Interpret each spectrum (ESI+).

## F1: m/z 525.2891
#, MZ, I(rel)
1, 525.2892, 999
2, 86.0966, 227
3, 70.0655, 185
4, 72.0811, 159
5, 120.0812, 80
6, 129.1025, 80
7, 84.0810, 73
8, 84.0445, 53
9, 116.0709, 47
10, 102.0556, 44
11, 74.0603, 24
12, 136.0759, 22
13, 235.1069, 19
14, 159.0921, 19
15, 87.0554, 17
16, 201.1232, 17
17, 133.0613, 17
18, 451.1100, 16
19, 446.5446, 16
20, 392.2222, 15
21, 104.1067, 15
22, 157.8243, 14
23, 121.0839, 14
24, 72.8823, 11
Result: Fragments with one fitting formula: 159.0921 C10H11N2+, 136.0759 C8H10NO+, 129.1025 C6H13N2O+, 120.0812 C8H10N+, 116.0709 C5H10NO2+, 104.1067 C5H14NO+, 102.0556 C4H8NO2+, 87.0554 C3H7N2O+, 86.0966 C5H12N+, 84.0810 C5H10N+, 84.0445 C4H6NO+, 74.0603 C3H8NO+, 72.0811 C4H10N+, 70.0655 C4H8N+. Possible markers: 120.0812 (phenylalanine immonium), 86.0966 (leucine or isoleucine immonium), 84.0810 (lysine or pipecolate immonium). It comes off at 2.0 min.

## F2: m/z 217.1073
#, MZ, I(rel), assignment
1, 155.0704, 999, C8H11O3+ (C2H6O2 lost)
2, 173.0810, 905, C8H13O4+ (C2H4O lost)
3, 217.1072, 665, C10H17O5+ precursor
4, 111.0441, 640, C6H7O2+
5, 129.0547, 226, C6H9O3+ (C4H8O2 lost)
6, 83.0493, 156, C5H7O+
7, 101.0597, 150, C5H9O2+
8, 89.0598, 150, C4H9O2+
9, 199.0966, 92, C10H15O4+ (H2O lost)
10, 55.0547, 85, C4H7+
11, 156.0737, 42, 
12, 127.0755, 41, C7H11O2+ (C3H6O3 lost)
Result: [M+H]+ of C10H16O5; best candidate, uncertain: Lactone G (AA-DEG), O=C1CCCCC(=O)OCCOCCO1. Confidence 0.63. It comes off at 2.1 min.
Chance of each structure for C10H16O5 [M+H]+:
63% Lactone G (AA-DEG), O=C1CCCCC(=O)OCCOCCO1
37% something else

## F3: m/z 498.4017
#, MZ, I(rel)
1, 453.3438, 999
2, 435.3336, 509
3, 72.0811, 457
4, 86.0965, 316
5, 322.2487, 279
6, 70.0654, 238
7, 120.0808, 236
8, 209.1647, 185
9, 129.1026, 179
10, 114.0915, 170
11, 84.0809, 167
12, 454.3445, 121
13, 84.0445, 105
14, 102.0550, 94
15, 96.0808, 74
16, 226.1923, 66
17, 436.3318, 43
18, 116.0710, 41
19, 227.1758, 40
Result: Losses from the precursor: C2H7N to 453.3438. Fragments with one fitting formula: 129.1026 C6H13N2O+, 120.0808 C8H10N+, 114.0915 C6H12NO+, 102.0550 C4H8NO2+, 96.0808 C6H10N+, 86.0965 C5H12N+, 84.0809 C5H10N+, 84.0445 C4H6NO+, 72.0811 C4H10N+, 70.0654 C4H8N+. Possible markers: 120.0808 (phenylalanine immonium), 86.0965 (leucine or isoleucine immonium), 84.0809 (lysine or pipecolate immonium). Ranked ion formulas (unconfirmed): C26H52N5O4+ 0.18. It comes off at 2.1 min.

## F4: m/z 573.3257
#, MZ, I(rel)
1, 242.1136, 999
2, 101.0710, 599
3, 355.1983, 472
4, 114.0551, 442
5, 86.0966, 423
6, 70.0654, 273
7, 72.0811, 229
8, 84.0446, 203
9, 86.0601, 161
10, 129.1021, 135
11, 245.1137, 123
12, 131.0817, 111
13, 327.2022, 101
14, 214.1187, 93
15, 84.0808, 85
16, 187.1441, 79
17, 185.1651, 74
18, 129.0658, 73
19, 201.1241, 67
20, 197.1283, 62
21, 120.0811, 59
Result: Fragments with one fitting formula: 131.0817 C5H11N2O2+, 129.0658 C5H9N2O2+, 120.0811 C8H10N+, 114.0551 C5H8NO2+, 101.0710 C4H9N2O+, 86.0966 C5H12N+, 86.0601 C4H8NO+, 84.0808 C5H10N+, 84.0446 C4H6NO+, 72.0811 C4H10N+, 70.0654 C4H8N+. Possible markers: 86.0966 (leucine or isoleucine immonium), 84.0446 (glutamate or glutamine fragment), 70.0654 (proline immonium). It comes off at 2.0 min.

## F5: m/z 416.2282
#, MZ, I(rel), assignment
1, 104.1070, 999, C5H14NO+
2, 416.2281, 526, C20H34NO8+ precursor
3, 132.1020, 221, C6H14NO2+
4, 86.0965, 86, C5H12N+
5, 89.0598, 51, C4H9O2+
6, 60.0813, 43, C3H10N+
Result: Tentative composition C20H34NO8+. A better scan would help confirm this. Confidence 0.66. It comes off at 2.1 min.

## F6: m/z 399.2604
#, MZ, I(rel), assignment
1, 86.0965, 999, C5H12N+
2, 116.0707, 280, C5H10NO2+
3, 143.1181, 232, C7H15N2O+
4, 171.1130, 155, C8H15N2O2+
5, 229.1548, 79, C11H21N2O3+
6, 70.0655, 73, C4H8N+
7, 284.1957, 63, C14H26N3O3+
Result: [M+H]+ of C19H34N4O5; a weak lead is Ile-Gly-Leu-Pro, CCC(C)C(N)C(=O)NCC(=O)NC(CC(C)C)C(=O)N1CCCC1C(=O)O or something close to it. Confidence 0.52. It comes off at 2.1 min.

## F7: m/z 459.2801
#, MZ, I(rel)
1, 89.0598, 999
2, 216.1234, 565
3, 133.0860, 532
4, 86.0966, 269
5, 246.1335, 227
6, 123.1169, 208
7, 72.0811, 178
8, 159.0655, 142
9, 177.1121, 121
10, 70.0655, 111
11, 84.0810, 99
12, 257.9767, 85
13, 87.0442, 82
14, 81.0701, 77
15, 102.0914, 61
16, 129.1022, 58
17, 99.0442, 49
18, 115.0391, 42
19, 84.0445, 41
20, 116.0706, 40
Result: Fragments with one fitting formula: 133.0860 C6H13O3+, 123.1169 C9H15+, 89.0598 C4H9O2+, 87.0442 C4H7O2+, 86.0966 C5H12N+, 84.0810 C5H10N+, 81.0701 C6H9+, 72.0811 C4H10N+, 70.0655 C4H8N+. Possible markers: 133.0860 (polyethylene glycol unit), 89.0598 (polyethylene glycol unit), 86.0966 (leucine or isoleucine immonium). It comes off at 2.0 min.

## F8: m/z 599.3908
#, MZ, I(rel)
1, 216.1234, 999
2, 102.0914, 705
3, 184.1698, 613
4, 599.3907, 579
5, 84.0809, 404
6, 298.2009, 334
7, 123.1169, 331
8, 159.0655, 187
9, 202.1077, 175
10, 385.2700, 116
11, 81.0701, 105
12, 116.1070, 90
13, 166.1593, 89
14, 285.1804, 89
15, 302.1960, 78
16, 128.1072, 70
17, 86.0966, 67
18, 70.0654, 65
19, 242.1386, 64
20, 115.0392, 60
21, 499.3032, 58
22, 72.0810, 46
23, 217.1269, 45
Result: Fragments with one fitting formula: 166.1593 C11H20N+, 128.1072 C7H14NO+, 123.1169 C9H15+, 115.0392 C5H7O3+, 102.0914 C5H12NO+, 86.0966 C5H12N+, 84.0809 C5H10N+, 81.0701 C6H9+, 70.0654 C4H8N+. Possible markers: 84.0809 (lysine or pipecolate immonium). Ranked ion formulas (unconfirmed): C31H55N2O9+ 0.25. It comes off at 2.0 min.

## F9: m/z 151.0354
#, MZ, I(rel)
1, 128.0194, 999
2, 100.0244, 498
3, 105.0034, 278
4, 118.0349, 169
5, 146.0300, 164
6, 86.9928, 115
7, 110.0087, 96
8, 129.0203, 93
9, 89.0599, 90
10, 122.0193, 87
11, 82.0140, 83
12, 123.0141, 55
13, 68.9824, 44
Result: Likely magnesium adduct ion: MgC5H7N2O2+. Confidence 0.79. It comes off at 2.1 min.

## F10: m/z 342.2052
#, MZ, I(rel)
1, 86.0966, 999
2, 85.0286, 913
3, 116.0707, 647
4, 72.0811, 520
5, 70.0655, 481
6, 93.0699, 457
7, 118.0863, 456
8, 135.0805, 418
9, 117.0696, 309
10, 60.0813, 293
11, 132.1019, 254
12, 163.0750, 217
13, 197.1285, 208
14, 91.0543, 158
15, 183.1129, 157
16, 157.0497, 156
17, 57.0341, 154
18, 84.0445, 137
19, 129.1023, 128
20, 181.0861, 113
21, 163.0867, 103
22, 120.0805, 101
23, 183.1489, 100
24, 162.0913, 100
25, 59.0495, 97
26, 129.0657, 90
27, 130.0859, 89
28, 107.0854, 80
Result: Ranked ion formulas (unconfirmed): C21H28NO3+ 0.51. Top candidate: [M+H]+ of C21H27NO3. If C21H28NO3+: main product ions: 181.0861 C10H13O3+, 163.0750 C10H11O2+, 162.0913 C10H12NO+, 135.0805 C9H11O+, 132.1019 C6H14NO2+, 130.0859 C6H12NO2+, 120.0805 C8H10N+, 118.0863 C5H12NO2+, 117.0696 C9H9+, 116.0707 C5H10NO2+, 107.0854 C8H11+, 93.0699 C7H9+, 91.0543 C7H7+, 86.0966 C5H12N+, 85.0286 C4H5O2+, 84.0445 C4H6NO+, 72.0811 C4H10N+, 70.0655 C4H8N+, 60.0813 C3H10N+, 59.0495 C3H7O+, 57.0341 C3H5O+. It comes off at 2.1 min.

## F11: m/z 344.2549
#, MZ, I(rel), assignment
1, 86.0966, 999, C5H12N+
2, 185.1650, 655, C10H21N2O+
3, 72.0811, 524, C4H10N+
4, 213.1600, 287, C11H21N2O2+
5, 245.1858, 62, C12H25N2O3+ (C5H9NO lost)
6, 199.1805, 53, C11H23N2O+
7, 231.1703, 48, C11H23N2O3+
8, 186.1684, 40, 
Result: [M+H]+ of C17H33N3O4; a weak lead is Val-Leu-Ile, CCC(C)C(NC(=O)C(CC(C)C)NC(=O)C(N)C(C)C)C(=O)O or something close to it. Likely class: Polypeptides. Confidence 0.52. It comes off at 2.1 min.
Chance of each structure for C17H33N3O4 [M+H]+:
6% Val-Ile-Ile, CCC(C)C(NC(=O)C(NC(=O)C(N)C(C)C)C(C)CC)C(=O)O
4% Val-Ile-Leu, CCC(C)C(NC(=O)C(N)C(C)C)C(=O)NC(CC(C)C)C(=O)O
3% Val-Leu-Ile, CCC(C)C(NC(=O)C(CC(C)C)NC(=O)C(N)C(C)C)C(=O)O
87% something else

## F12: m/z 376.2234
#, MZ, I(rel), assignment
1, 116.0707, 999, C5H10NO2+
2, 86.0966, 925, C5H12N+
3, 120.0809, 746, C8H10N+
4, 233.1650, 474, C14H21N2O+
5, 70.0655, 210, C4H8N+
6, 261.1599, 150, C15H21N2O2+
7, 85.0286, 112, C4H5O2+
8, 72.0810, 74, C4H10N+
9, 298.0330, 58, 
10, 263.1397, 54, C14H19N2O3+
11, 344.0418, 53, 
12, 129.1024, 51, C6H13N2O+
13, 234.1679, 47, 
14, 58.0657, 46, C3H8N+
15, 84.0811, 46, C5H10N+
16, 84.0447, 46, C4H6NO+
Result: [M+H]+ of C20H29N3O4; a weak lead is Leu-Phe-Pro, CC(C)CC(N)C(=O)NC(Cc1ccccc1)C(=O)N1CCCC1C(=O)O or something close to it. Confidence 0.52. It comes off at 2.0 min.
Chance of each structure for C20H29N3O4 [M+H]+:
25% Leu-Phe-Pro, CC(C)CC(N)C(=O)NC(Cc1ccccc1)C(=O)N1CCCC1C(=O)O
9% Ile-Phe-Pro, CCC(C)C(N)C(=O)NC(Cc1ccccc1)C(=O)N1CCCC1C(=O)O
4% Phe-Leu-Pro, CC(C)CC(NC(=O)C(N)Cc1ccccc1)C(=O)N1CCCC1C(=O)O
4% Phe-Ile-Pro, CCC(C)C(NC(=O)C(N)Cc1ccccc1)C(=O)N1CCCC1C(=O)O
58% something else

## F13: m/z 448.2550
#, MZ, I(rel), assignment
1, 104.1070, 999, C5H14NO+
2, 448.2544, 541, C22H34N5O5+ precursor
3, 132.1020, 221, C6H14NO2+
4, 86.0965, 159, C5H12N+
5, 70.0654, 62, C4H8N+
6, 72.0811, 59, C4H10N+
7, 116.0706, 46, C5H10NO2+
8, 60.0813, 43, C3H10N+
Result: Tentative composition C22H34N5O5+. This ion alone may not settle the call. Confidence 0.62. It comes off at 2.0 min.

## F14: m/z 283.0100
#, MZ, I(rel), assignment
1, 265.9810, 999, C11H9BrNO2+ (NH3 lost)
2, 223.9709, 932, C9H7BrNO+ (C2H5NO lost)
3, 143.0731, 150, C10H9N+•
4, 117.0574, 138, C8H7N+•
5, 237.0027, 65, C10H10BrN2+ (CH2O2 lost)
6, 266.9842, 60, 
7, 224.9749, 43, 
8, 158.0842, 41, 
Result: Tentative composition C11H12BrN2O2+. Confidence 0.80. It comes off at 2.0 min.

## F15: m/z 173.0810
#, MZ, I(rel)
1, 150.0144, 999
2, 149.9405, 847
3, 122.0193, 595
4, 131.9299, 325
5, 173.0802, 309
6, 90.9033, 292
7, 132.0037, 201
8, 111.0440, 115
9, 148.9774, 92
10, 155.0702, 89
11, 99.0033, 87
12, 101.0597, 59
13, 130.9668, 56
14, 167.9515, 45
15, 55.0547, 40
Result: The ion is C8H13O4+. Possibly formed in the source. Much of the strong signal is not assigned to this ion. It comes off at 2.1 min.

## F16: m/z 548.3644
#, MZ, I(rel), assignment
1, 89.0599, 999, C4H9O2+
2, 86.0966, 995, 
3, 133.0859, 752, C6H13O3+
4, 70.0655, 619, 
5, 72.0811, 540, 
6, 129.1023, 367, 
7, 84.0810, 256, 
8, 136.0758, 250, 
9, 103.0392, 214, C4H7O3+
10, 84.0447, 195, 
11, 177.1119, 187, C8H17O4+
12, 87.0443, 169, C4H7O2+
13, 143.1179, 90, 
14, 116.0708, 90, 
15, 101.0712, 89, 
16, 120.0807, 82, 
17, 110.0715, 82, 
18, 201.1238, 81, 
19, 332.0775, 70, 
20, 141.1026, 65, 
21, 60.0449, 60, 
22, 173.1292, 55, 
23, 74.0604, 55, 
24, 102.0554, 54, 
25, 147.0654, 52, C6H11O4+
26, 548.3683, 49, C24H54NO12+ precursor
27, 115.0868, 49, 
28, 104.1065, 48, 
Result: The ion is C24H54NO12+. A better scan would help confirm this. Confidence 0.93. It comes off at 2.1 min.

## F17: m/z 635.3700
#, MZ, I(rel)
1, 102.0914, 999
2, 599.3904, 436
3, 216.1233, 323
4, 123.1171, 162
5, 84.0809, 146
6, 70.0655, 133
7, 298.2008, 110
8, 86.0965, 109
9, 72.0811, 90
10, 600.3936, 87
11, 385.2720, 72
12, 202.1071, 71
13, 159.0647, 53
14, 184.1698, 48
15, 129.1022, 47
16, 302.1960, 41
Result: Fragments with one fitting formula: 123.1171 C9H15+, 86.0965 C5H12N+, 84.0809 C5H10N+, 72.0811 C4H10N+, 70.0655 C4H8N+. It comes off at 2.0 min.

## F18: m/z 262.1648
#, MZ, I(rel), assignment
1, 85.0285, 999, C4H5O2+
2, 120.0809, 428, C8H10N+
3, 116.0705, 394, C5H10NO2+
4, 86.0964, 391, C5H12N+
5, 86.0317, 379, 
6, 84.0808, 288, C5H10N+
7, 72.0812, 122, C4H10N+
8, 70.0654, 121, C4H8N+
9, 202.1157, 101, 
10, 129.1022, 69, 
11, 216.9014, 63, 
12, 84.9596, 60, 
13, 210.0489, 52, 
14, 97.0644, 50, C6H9O+
15, 135.9665, 47, 
16, 60.0447, 47, C2H6NO+
Result: Ion C12H24NO5+, likely [M+H]+ of C12H23NO5; structure open. A better scan would help confirm this. Confidence 0.92. It comes off at 2.1 min.

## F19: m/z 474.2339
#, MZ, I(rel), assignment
1, 216.1234, 999, C10H18NO4+
2, 260.1127, 661, C11H18NO6+
3, 123.1169, 466, C9H15+
4, 474.2333, 390, C22H36NO10+ precursor
5, 159.0654, 263, C7H11O4+
6, 203.0551, 160, C8H11O6+
7, 81.0701, 155, C6H9+
8, 84.0809, 143, C5H10N+
9, 102.0913, 122, C5H12NO+
10, 115.0391, 104, C5H7O3+
11, 99.0440, 100, C5H7O2+
12, 86.0966, 80, C5H12N+
13, 70.0655, 70, C4H8N+
14, 257.9584, 41, 
15, 72.0811, 41, C4H10N+
16, 176.0918, 40, C7H14NO4+
17, 217.1273, 40, 
Result: Tentative composition C22H36NO10+. Confidence 0.70. It comes off at 2.0 min.

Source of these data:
Source given for the study: environmental samples
Acquired on: Q Exactive
Preparation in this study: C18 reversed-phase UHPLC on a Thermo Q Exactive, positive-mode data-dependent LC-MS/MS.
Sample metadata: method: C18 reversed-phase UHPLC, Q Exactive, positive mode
Dataset: EMP 500 Metabolomics
